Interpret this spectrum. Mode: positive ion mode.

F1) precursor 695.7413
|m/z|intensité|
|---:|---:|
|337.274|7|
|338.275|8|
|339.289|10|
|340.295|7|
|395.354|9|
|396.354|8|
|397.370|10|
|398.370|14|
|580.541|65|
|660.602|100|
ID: Reads as inorganic or metal-containing ion. This scan alone may not settle the call. It comes off at 539 s.

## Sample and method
Sample: run type: pooled QC
Study: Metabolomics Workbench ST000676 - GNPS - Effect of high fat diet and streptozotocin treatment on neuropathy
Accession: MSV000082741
